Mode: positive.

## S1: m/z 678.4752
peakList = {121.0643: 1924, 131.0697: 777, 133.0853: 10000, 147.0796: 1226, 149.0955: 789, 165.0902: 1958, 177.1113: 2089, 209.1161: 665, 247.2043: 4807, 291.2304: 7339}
[M+NH4]+ of C35H64O11; a weak lead is CCCCCCCCCc1ccc(OCCOCCOCCOCCOCCOCCOCCOCCOCCOCCO)cc1 or something close to it. Class: Phenol ethers. (p = 0.53). Eluted at 13.0 min.
Fragment ions: 121.0643 = C8H9O+; 131.0697 = C6H11O3+; 133.0853 = C6H13O3+; 147.0796 = C10H11O+; 149.0955 = C10H13O+; 165.0902 = C10H13O2+; 177.1113 = C8H17O4+; 209.1161 = C12H17O3+; 247.2043 = C17H27O+; 291.2304 = C19H31O2+
Candidates for C35H64O11 [M+NH4]+, with the chance of each: 0.19 CCCCCCCCCc1ccc(OCCOCCOCCOCCOCCOCCOCCOCCOCCOCCO)cc1; 0.06 CC(C)CC(C)CC(C)c1ccc(OCCOCCOCCOCCOCCOCCOCCOCCOCCOCCO)cc1; 0.06 CCC(C)CCC(CC)c1ccc(OCCOCCOCCOCCOCCOCCOCCOCCOCCOCCO)cc1; 0.04 CCCCCCC(C)(C)c1ccc(OCCOCCOCCOCCOCCOCCOCCOCCOCCOCCO)cc1; 0.03 CC(C)CCCCCCc1ccc(OCCOCCOCCOCCOCCOCCOCCOCCOCCOCCO)cc1; 0.62 not listed

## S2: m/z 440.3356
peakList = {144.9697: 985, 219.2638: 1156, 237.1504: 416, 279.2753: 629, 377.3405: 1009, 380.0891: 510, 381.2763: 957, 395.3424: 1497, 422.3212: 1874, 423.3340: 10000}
Tentative composition C25H46NO5+. (p = 0.72). Eluted at 10.3 min.
Fragment ions: 423.3340 = C25H45NO4+•

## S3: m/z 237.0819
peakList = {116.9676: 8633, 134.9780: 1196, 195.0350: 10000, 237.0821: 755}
Likely calcium adduct ion: CaC8H21O3S+. (p = 0.93). Eluted at 11.3 min.

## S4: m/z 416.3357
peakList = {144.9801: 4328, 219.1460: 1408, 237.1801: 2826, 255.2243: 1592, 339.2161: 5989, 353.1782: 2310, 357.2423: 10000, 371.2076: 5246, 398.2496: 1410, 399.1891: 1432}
Tentative composition C23H46NO5+. This scan alone may not settle the call. Some main peaks are unassigned, so the spectrum may be mixed. Eluted at 11.4 min.

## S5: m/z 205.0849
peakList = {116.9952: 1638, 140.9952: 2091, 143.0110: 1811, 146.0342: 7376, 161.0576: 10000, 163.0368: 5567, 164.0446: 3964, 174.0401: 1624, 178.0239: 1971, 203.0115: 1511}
Not annotated. Eluted at 11.3 min.

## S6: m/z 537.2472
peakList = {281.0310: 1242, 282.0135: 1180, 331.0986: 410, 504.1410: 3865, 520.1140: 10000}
Likely siloxane background ion. This scan alone may not settle the call. (p = 0.93). Eluted at 12.6 min.

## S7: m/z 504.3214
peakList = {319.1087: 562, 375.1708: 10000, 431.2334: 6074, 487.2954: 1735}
Tentative composition C29H47NO4P+. (p = 0.59). Eluted at 10.5 min.
Fragment ions: 319.1087 = C17H20O4P+ (C12H27N lost); 375.1708 = C21H28O4P+ (C8H19N lost); 431.2334 = C25H36O4P+ (C4H11N lost); 487.2954 = C29H44O4P+ (NH3 lost)
Candidates for C29H43O4P [M+NH4]+, with the chance of each: 0.39 CC(C)(C)c1cc2c(c(C(C)(C)C)c1)OP(=O)(O)Oc1c(cc(C(C)(C)C)cc1C(C)(C)C)C2; 0.61 not listed

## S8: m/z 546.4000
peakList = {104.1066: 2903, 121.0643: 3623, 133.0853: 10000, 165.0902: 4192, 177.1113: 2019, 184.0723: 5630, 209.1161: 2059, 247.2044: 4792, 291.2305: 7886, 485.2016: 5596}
Fragments with one fitting formula: 133.0853 C6H13O3+, 121.0643 C8H9O+, 104.1066 C5H14NO+. Eluted at 13.8 min.

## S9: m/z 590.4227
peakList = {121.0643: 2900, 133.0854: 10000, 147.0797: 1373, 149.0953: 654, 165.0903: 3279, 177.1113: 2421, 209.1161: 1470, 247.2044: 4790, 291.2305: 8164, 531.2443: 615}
[M+NH4]+ of C31H56O9; a weak lead is CCCCCCCCCc1ccc(OCCOCCOCCOCCOCCOCCOCCOCCO)cc1 or something close to it. Class: Phenol ethers. (p = 0.52). Eluted at 13.5 min.
Fragment ions: 121.0643 = C8H9O+; 147.0797 = C10H11O+; 149.0953 = C10H13O+; 165.0903 = C10H13O2+; 209.1161 = C12H17O3+; 247.2044 = C17H27O+; 291.2305 = C19H31O2+
Candidates for C31H56O9 [M+NH4]+, with the chance of each: 0.23 CCCCCCCCCc1ccc(OCCOCCOCCOCCOCCOCCOCCOCCO)cc1; 0.08 CCCCCCC(C)(C)c1ccc(OCCOCCOCCOCCOCCOCCOCCOCCO)cc1; 0.04 CCCCC(CCCC)c1ccc(OCCOCCOCCOCCOCCOCCOCCOCCO)cc1; 0.04 CCC(C)CCC(CC)c1ccc(OCCOCCOCCOCCOCCOCCOCCOCCO)cc1; 0.61 not listed

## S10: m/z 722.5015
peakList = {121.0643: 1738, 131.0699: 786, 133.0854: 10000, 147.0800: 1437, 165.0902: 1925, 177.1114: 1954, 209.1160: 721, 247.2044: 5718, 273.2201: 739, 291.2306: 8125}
[M+NH4]+ of C37H68O12; a weak lead is CCCCCCCCCc1ccc(OCCOCCOCCOCCOCCOCCOCCOCCOCCOCCOCCO)cc1 or something close to it. Class: Phenol ethers. (p = 0.53). Eluted at 12.9 min.
Fragment ions: 121.0643 = C8H9O+; 131.0699 = C6H11O3+; 133.0854 = C6H13O3+; 147.0800 = C10H11O+; 165.0902 = C10H13O2+; 177.1114 = C8H17O4+; 209.1160 = C12H17O3+; 247.2044 = C17H27O+; 273.2201 = C19H29O+; 291.2306 = C19H31O2+
Candidates for C37H68O12 [M+NH4]+, with the chance of each: 0.28 CCCCCCCCCc1ccc(OCCOCCOCCOCCOCCOCCOCCOCCOCCOCCOCCO)cc1; 0.05 CCCCCCC(C)(C)c1ccc(OCCOCCOCCOCCOCCOCCOCCOCCOCCOCCOCCO)cc1; 0.05 CCC(C)CCC(CC)c1ccc(OCCOCCOCCOCCOCCOCCOCCOCCOCCOCCOCCO)cc1; 0.04 CCCCCC(C)(CC)c1ccc(OCCOCCOCCOCCOCCOCCOCCOCCOCCOCCOCCO)cc1; 0.58 not listed

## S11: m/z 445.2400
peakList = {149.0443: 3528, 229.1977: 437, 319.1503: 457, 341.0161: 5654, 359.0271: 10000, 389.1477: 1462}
Likely siloxane background ion. (p = 0.95). Eluted at 12.4 min.

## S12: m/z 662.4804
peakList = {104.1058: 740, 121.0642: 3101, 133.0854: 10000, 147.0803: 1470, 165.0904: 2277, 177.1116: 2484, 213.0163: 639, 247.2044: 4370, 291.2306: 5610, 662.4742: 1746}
C35H68NO10+; most likely C35H64O10 as [M+NH4]+. No structure assigned. (p = 0.84). Eluted at 13.4 min.
Fragment ions: 121.0642 = C8H9O+; 147.0803 = C10H11O+; 165.0904 = C10H13O2+; 247.2044 = C17H27O+; 291.2306 = C19H31O2+; 662.4742 = C35H68NO10+ (precursor)
Candidates for C35H64O10 [M+NH4]+, with the chance of each: 0.18 CCCCCCCCCc1ccc(OCCOCCOCCOCCOCCOCCOCCOCCOCCOCC)cc1; 0.04 CCCCCCCCCCCc1ccc(OCCOCCOCCOCCOCCOCCOCCOCCOCCO)cc1 (in silico); 0.78 not listed

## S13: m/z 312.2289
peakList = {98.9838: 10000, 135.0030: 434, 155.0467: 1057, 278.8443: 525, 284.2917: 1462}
Tentative composition C14H35NO4P+. Class: Organic phosphoric acids and derivatives. This scan alone may not settle the call. (p = 0.70). Eluted at 10.8 min.
Fragment ions: 98.9838 = H4O4P+; 155.0467 = C4H12O4P+ (C10H23N lost)

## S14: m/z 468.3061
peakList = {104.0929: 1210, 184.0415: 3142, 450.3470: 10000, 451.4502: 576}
The ion is C22H47NO7P+. Some main peaks are unassigned, so the spectrum may be mixed. Eluted at 11.0 min.

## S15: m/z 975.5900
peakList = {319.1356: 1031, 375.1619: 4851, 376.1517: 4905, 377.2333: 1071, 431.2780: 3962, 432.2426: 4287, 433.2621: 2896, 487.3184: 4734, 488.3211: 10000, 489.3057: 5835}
Tentative composition C58H87O8P2+. The selected precursor is its M+2 isotope peak. Eluted at 12.0 min.

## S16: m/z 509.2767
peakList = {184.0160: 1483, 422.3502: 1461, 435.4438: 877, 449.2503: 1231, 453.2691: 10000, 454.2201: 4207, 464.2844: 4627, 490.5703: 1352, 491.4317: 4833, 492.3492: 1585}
Tentative composition C29H43NaO4P+. Another ion of the same compound would help confirm this. Eluted at 11.6 min.

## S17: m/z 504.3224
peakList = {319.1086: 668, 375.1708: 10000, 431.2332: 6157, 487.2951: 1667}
Tentative composition C29H47NO4P+. (p = 0.59). Eluted at 11.6 min.
Fragment ions: 319.1086 = C17H20O4P+ (C12H27N lost); 375.1708 = C21H28O4P+ (C8H19N lost); 431.2332 = C25H36O4P+ (C4H11N lost); 487.2951 = C29H44O4P+ (NH3 lost)
Candidates for C29H43O4P [M+NH4]+, with the chance of each: 0.39 CC(C)(C)c1cc2c(c(C(C)(C)C)c1)OP(=O)(O)Oc1c(cc(C(C)(C)C)cc1C(C)(C)C)C2; 0.61 not listed

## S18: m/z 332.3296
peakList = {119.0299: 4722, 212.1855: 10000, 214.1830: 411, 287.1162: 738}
The ion is C23H42N+. This scan alone may not settle the call. Some main peaks are unassigned, so the spectrum may be mixed. Eluted at 13.4 min.

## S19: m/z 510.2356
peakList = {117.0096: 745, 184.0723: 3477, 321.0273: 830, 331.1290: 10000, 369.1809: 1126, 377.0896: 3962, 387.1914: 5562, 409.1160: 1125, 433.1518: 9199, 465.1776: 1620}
Losses from the precursor: C2H7N to 465.1776. Eluted at 12.9 min.

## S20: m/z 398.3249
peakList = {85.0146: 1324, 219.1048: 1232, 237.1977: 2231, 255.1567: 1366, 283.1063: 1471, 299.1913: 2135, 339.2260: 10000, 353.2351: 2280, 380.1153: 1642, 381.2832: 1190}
The ion is C23H44NO4+. This scan alone may not settle the call. Some main peaks are unassigned, so the spectrum may be mixed. Eluted at 13.1 min.

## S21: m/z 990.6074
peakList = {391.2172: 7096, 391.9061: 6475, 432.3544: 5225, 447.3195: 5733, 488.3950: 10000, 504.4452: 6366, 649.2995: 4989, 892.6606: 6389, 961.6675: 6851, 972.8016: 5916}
Tentative composition C58H90NO8P2+. Another ion of the same compound would help confirm this. Eluted at 12.0 min.

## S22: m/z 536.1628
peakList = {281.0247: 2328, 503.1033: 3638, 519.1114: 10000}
Likely siloxane background ion. This scan alone may not settle the call. (p = 0.93). Eluted at 10.9 min.

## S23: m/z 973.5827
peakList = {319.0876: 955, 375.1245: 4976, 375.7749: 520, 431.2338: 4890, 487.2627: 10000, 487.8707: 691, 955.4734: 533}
Tentative composition C58H87O8P2+. Another ion of the same compound would help confirm this. (p = 0.66). Eluted at 10.0 min.
Fragment ions: 487.2627 = C35H35O2+

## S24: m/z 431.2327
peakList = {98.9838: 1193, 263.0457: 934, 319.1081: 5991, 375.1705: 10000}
Tentative formulas, best first: C25H36O4P+ (score 0.28, explains 86%). Losses from the precursor: C4H8 to 375.1705. Eluted at 11.8 min.

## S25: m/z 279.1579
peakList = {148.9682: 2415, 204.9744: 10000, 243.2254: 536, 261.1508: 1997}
The ion is C16H23O4+. This scan alone may not settle the call. Some main peaks are unassigned, so the spectrum may be mixed. Eluted at 11.0 min.

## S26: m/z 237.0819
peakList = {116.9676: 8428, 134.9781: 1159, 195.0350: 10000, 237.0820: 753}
Likely calcium adduct ion: CaC8H21O3S+. (p = 0.93). Eluted at 13.4 min.

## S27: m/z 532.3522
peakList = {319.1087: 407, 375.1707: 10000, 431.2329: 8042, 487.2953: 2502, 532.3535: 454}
Tentative formulas, best first: C31H51NO4P+ (score 0.39, explains 100%). Losses from the precursor: C2H7N to 487.2953. Eluted at 12.6 min.

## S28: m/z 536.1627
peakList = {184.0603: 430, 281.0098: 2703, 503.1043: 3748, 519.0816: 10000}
Likely siloxane background ion. This scan alone may not settle the call. (p = 0.93). Eluted at 13.0 min.

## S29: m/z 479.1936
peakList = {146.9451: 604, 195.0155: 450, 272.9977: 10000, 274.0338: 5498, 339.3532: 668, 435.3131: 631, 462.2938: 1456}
Tentative composition C21H37O8P2+. This scan alone may not settle the call. Some main peaks are unassigned, so the spectrum may be mixed. Eluted at 13.6 min.

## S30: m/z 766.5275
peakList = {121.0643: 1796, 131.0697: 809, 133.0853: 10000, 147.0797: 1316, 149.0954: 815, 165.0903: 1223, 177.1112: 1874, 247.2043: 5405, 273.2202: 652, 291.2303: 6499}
[M+NH4]+ of C39H72O13; a weak lead is CCCCCCCCCc1ccc(OCCOCCOCCOCCOCCOCCOCCOCCOCCOCCOCCOCCO)cc1 or something close to it. Class: Phenol ethers. (p = 0.53). Eluted at 12.8 min.
Fragment ions: 121.0643 = C8H9O+; 131.0697 = C6H11O3+; 133.0853 = C6H13O3+; 147.0797 = C10H11O+; 149.0954 = C10H13O+; 165.0903 = C10H13O2+; 177.1112 = C8H17O4+; 247.2043 = C17H27O+; 273.2202 = C19H29O+; 291.2303 = C19H31O2+
Candidates for C39H72O13 [M+NH4]+, with the chance of each: 0.29 CCCCCCCCCc1ccc(OCCOCCOCCOCCOCCOCCOCCOCCOCCOCCOCCOCCO)cc1; 0.04 CCC(C)CCC(CC)c1ccc(OCCOCCOCCOCCOCCOCCOCCOCCOCCOCCOCCOCCO)cc1; 0.03 CCCCCCC(C)(C)c1ccc(OCCOCCOCCOCCOCCOCCOCCOCCOCCOCCOCCOCCO)cc1; 0.64 not listed

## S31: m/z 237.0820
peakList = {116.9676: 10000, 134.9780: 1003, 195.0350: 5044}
Likely calcium adduct ion: CaC8H21O3S+. (p = 0.93). Eluted at 12.4 min.

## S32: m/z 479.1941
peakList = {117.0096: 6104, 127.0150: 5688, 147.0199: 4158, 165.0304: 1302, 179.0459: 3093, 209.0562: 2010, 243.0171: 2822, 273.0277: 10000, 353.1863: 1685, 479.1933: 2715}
C21H37O8P2+; most likely C21H36O8P2 as [M+H]+. No structure assigned. (p = 0.81). Eluted at 12.5 min.
Fragment ions: 127.0150 = C2H8O4P+; 147.0199 = C5H8O3P+; 165.0304 = C5H10O4P+; 179.0459 = C6H12O4P+; 209.0562 = C7H14O5P+; 243.0171 = C6H13O6P2+; 273.0277 = C7H15O7P2+; 353.1863 = C19H30O4P+ (C2H7O4P lost); 479.1933 = C21H37O8P2+ (precursor)
Candidates for C21H36O8P2 [M+H]+, with the chance of each: 0.13 COP(=O)(OC)OCC1(CO)COP(Oc2ccc(C(C)(C)C)cc2C(C)(C)C)OC1 (in silico); 0.87 not listed

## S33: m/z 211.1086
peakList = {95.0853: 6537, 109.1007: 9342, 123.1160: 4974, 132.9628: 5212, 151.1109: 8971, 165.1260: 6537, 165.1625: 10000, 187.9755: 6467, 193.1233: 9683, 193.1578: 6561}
Tentative composition C8H20O4P+. This scan alone may not settle the call. Eluted at 10.8 min.

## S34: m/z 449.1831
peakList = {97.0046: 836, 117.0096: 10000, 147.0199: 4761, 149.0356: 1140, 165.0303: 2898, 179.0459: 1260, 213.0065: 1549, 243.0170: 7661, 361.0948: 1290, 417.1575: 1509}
Tentative composition C20H35O7P2+. (p = 0.58). Eluted at 12.1 min.
Fragment ions: 97.0046 = CH6O3P+; 147.0199 = C5H8O3P+; 149.0356 = C5H10O3P+; 165.0303 = C5H10O4P+; 179.0459 = C6H12O4P+; 213.0065 = C5H11O5P2+; 243.0170 = C6H13O6P2+; 361.0948 = C15H23O6P2+ (C5H12O lost); 417.1575 = C19H31O6P2+ (CH4O lost)

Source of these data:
Sample origin: Mus musculus
MS platform: LTQ Orbitrap Velos
Study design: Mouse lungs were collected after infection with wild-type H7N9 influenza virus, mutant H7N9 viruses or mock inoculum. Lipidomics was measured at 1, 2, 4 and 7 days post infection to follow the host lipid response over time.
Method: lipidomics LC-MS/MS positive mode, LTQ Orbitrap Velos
Material: lung
Time: 4 days
Treatment: mock infection (PBS)
Study: Mouse lung lipidome response to a wild type infectious clone of H7N9 Influenza virus and mutants
